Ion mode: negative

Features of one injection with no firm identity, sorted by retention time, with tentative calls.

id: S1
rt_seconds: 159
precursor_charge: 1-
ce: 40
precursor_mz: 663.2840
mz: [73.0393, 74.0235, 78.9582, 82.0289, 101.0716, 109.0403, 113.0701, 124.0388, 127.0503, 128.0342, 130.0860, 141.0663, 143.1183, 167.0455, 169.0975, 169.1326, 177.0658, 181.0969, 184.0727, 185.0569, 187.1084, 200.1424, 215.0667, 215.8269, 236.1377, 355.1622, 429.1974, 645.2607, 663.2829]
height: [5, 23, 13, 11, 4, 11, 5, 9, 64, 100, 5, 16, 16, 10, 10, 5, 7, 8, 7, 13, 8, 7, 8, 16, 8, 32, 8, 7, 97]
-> Fragments with one fitting formula: 128.0342 C5H6NO3-, 82.0289 C4H4NO-, 74.0235 C2H4NO2-, 73.0393 C2H5N2O-.

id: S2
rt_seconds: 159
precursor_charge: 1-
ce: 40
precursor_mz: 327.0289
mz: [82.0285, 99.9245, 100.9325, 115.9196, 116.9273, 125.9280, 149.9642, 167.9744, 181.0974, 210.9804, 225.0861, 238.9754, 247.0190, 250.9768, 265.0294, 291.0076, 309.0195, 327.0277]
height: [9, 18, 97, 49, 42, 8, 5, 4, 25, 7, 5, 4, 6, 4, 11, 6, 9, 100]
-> Likely inorganic or metal-containing ion.

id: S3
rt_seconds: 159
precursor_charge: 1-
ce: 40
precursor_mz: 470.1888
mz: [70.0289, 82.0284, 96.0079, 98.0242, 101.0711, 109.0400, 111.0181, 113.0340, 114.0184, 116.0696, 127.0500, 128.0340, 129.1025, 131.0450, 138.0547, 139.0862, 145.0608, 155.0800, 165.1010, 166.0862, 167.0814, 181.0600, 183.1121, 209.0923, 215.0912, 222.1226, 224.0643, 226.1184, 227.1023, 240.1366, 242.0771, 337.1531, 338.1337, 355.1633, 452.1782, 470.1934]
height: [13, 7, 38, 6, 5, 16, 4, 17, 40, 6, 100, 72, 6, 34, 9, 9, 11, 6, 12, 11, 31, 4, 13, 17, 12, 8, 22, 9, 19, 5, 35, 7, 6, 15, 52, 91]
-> Fragments with one fitting formula: 128.0340 C5H6NO3-, 116.0696 C5H10NO2-, 114.0184 C4H4NO3-, 113.0340 C4H5N2O2-, 98.0242 C4H4NO2-, 70.0289 C3H4NO-. Formula candidates: C19H28N5O9- 0.37.

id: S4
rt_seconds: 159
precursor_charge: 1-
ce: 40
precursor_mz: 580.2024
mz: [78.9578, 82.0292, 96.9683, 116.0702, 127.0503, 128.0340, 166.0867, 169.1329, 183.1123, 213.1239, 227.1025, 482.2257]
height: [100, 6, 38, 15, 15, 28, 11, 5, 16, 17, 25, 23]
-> Fragments with one fitting formula: 128.0340 C5H6NO3-, 116.0702 C5H10NO2-, 82.0292 C4H4NO-. The spectrum may be mixed.

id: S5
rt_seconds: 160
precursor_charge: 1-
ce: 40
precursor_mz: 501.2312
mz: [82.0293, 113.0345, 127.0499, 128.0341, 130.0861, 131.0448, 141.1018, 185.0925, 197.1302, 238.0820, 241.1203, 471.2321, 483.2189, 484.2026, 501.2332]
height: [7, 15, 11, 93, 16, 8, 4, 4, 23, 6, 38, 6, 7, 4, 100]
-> Fragments with one fitting formula: 128.0341 C5H6NO3-, 82.0293 C4H4NO-. Formula candidates: C25H33N4O7- 0.19.

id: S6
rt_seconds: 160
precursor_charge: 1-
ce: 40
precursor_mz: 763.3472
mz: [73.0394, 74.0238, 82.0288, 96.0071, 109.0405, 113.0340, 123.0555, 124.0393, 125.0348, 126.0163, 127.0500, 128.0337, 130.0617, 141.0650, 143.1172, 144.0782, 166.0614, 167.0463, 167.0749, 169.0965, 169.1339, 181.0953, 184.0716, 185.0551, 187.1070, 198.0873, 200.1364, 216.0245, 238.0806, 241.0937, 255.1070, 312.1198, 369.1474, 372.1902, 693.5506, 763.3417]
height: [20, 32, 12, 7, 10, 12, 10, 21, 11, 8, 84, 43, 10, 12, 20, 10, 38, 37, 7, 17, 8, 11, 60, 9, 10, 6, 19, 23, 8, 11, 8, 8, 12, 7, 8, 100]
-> Fragments with one fitting formula: 113.0340 C4H5N2O2-, 74.0238 C2H4NO2-, 73.0394 C2H5N2O-.

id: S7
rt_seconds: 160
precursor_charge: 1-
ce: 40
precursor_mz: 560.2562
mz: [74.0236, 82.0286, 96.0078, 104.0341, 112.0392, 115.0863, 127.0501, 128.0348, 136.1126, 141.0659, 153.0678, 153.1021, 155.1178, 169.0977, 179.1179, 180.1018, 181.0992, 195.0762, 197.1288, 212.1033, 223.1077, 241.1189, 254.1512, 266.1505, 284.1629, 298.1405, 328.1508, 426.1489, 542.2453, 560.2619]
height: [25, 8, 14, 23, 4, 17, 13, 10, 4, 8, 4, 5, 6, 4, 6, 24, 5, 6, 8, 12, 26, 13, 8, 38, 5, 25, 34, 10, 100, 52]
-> Fragments with one fitting formula: 128.0348 C5H6NO3-, 115.0863 C5H11N2O-, 104.0341 C3H6NO3-, 74.0236 C2H4NO2-. Formula candidates: C23H38N5O11- 0.13.

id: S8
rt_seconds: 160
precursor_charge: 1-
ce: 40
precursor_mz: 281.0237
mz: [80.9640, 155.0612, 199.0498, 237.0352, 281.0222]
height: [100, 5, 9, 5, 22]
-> Formula candidates: C11H9N2O5S- 0.77; C9H14O6PS- 0.09. If right, neutral C11H10N2O5S, [M-H]-. If C11H9N2O5S-: fragments: 199.0498 C11H7N2O2-, 155.0612 C10H7N2-, 80.9640 HO3S-.

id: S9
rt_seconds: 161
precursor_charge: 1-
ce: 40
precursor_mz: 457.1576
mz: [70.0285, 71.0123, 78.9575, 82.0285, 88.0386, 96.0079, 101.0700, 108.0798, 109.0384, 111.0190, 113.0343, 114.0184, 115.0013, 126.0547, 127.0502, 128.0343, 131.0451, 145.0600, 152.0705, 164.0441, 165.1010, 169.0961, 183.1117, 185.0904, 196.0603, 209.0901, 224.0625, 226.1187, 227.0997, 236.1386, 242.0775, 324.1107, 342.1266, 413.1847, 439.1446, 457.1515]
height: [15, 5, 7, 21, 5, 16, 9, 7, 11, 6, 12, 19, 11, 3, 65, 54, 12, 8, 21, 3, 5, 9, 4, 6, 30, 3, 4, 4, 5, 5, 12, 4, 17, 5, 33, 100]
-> Ion C16H24F3N4O8-, likely [M+CF3COO]- of C14H24N4O6; structure open. Another ion of the same compound would help confirm this.
Peaks:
457.1515 = C16H24F3N4O8- precursor
183.1117 = C9H15N2O2-
169.0961 = C8H13N2O2-
165.1010 = C9H13N2O-
145.0600 = C5H9N2O3-
131.0451 = C4H7N2O3-
126.0547 = C6H8NO2-
114.0184 = C4H4NO3-
113.0343 = C4H5N2O2-
108.0798 = C7H10N-
101.0700 = C4H9N2O-
96.0079 = C4H2NO2-
82.0285 = C4H4NO-
71.0123 = C3H3O2-
70.0285 = C3H4NO-

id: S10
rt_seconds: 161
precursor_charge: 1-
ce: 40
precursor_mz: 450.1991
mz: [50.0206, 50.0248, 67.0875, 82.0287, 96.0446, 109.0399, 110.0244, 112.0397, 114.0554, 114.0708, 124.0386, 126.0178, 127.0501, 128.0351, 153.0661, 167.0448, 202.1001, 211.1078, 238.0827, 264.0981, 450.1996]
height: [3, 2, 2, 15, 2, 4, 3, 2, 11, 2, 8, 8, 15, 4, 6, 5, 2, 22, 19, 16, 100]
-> Fragments with one fitting formula: 114.0554 C5H8NO2-, 112.0397 C5H6NO2-, 110.0244 C5H4NO2-.

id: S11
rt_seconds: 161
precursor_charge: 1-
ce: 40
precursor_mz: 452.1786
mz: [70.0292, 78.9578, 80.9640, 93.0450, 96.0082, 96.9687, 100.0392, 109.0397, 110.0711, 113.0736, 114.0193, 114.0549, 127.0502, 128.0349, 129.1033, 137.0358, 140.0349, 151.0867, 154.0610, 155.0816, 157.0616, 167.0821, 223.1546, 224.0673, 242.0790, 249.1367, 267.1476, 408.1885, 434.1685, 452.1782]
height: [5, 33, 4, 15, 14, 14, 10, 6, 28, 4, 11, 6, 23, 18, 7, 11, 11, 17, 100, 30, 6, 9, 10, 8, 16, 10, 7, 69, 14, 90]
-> Mass differences fit CO2 to 408.1885. Fragments with one fitting formula: 129.1033 C6H13N2O-, 114.0549 C5H8NO2-, 114.0193 C4H4NO3-, 100.0392 C4H6NO2-, 96.0082 C4H2NO2-. Formula candidates: C17H31N3O9P- 0.20.

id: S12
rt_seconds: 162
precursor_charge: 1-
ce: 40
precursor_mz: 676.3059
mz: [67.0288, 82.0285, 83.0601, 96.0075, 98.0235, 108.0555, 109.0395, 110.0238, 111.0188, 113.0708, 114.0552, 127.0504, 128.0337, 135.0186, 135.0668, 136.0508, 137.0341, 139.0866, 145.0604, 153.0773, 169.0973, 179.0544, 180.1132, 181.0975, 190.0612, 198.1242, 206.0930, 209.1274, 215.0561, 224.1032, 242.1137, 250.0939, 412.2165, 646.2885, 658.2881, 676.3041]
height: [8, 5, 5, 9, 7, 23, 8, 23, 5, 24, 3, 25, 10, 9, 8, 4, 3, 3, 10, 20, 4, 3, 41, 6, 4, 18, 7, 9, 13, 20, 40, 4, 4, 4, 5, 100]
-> Mass differences fit H2O to 658.2881, CH2O to 646.2885. Fragments with one fitting formula: 114.0552 C5H8NO2-, 113.0708 C5H9N2O-, 110.0238 C5H4NO2-, 109.0395 C5H5N2O-, 67.0288 C3H3N2-.

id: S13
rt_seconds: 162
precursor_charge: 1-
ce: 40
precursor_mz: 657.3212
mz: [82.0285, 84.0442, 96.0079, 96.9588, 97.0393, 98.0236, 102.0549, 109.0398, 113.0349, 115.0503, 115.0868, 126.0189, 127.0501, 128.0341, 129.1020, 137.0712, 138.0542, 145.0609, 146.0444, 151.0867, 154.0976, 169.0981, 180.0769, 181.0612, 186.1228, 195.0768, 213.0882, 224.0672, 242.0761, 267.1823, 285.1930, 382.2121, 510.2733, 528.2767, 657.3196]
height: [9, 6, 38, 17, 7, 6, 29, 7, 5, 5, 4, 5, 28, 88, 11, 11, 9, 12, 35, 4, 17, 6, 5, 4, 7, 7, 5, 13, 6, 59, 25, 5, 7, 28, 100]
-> Best ion formula, uncertain: C32H45N6O9-. The call may need more than this one scan.
Peaks:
657.3196 = C32H45N6O9- precursor
528.2767 = C27H38N5O6-
510.2733 = C25H40N3O8-
242.0761 = C9H12N3O5-
213.0882 = C10H9N6-
195.0768 = C9H11N2O3-
186.1228 = C8H16N3O2-
181.0612 = C8H9N2O3-
180.0769 = C8H10N3O2-
169.0981 = C8H13N2O2-
154.0976 = C7H12N3O-
151.0867 = C8H11N2O-
146.0444 = C5H8NO4-
145.0609 = C5H9N2O3-
138.0542 = C7H8NO2-
137.0712 = C7H9N2O-
129.1020 = C6H13N2O-
128.0341 = C5H6NO3-
127.0501 = C5H7N2O2-
126.0189 = C5H4NO3-
115.0868 = C5H11N2O-
115.0503 = C4H7N2O2-
113.0349 = C4H5N2O2-
109.0398 = C5H5N2O-
102.0549 = C4H8NO2-
98.0236 = C4H4NO2-
97.0393 = C4H5N2O-
96.0079 = C4H2NO2-
84.0442 = C4H6NO-
82.0285 = C4H4NO-

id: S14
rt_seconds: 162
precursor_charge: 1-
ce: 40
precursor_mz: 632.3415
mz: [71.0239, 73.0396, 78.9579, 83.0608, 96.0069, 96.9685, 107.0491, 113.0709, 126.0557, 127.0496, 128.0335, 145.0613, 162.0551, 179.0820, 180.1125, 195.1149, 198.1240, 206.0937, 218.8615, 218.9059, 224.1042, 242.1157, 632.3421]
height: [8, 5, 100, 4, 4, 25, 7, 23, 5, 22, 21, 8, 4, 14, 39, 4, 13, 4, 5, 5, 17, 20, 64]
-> Fragments with one fitting formula: 126.0557 C6H8NO2-, 113.0709 C5H9N2O-, 73.0396 C2H5N2O-, 71.0239 C2H3N2O-.

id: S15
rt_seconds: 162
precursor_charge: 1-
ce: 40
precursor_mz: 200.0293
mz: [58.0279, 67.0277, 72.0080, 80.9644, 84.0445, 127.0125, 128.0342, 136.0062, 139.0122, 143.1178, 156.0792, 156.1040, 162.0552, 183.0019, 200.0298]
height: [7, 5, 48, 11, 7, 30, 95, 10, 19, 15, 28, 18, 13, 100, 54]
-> Ion formula C9H9ClNO2-; adduct and structure open. What was isolated is the M+2 isotope of that ion.

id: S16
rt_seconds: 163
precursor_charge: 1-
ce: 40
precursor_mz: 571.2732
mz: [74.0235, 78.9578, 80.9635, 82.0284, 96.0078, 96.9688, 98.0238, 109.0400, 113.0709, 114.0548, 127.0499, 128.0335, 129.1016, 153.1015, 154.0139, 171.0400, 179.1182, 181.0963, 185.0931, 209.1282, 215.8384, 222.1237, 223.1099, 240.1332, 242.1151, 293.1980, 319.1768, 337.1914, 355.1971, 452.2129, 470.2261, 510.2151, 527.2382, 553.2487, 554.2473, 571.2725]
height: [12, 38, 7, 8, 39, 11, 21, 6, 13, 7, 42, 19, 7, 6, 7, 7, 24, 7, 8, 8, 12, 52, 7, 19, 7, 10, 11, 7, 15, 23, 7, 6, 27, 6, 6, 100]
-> Fragments with one fitting formula: 154.0139 C6H4NO4-, 114.0548 C5H8NO2-, 113.0709 C5H9N2O-, 98.0238 C4H4NO2-, 74.0235 C2H4NO2-.
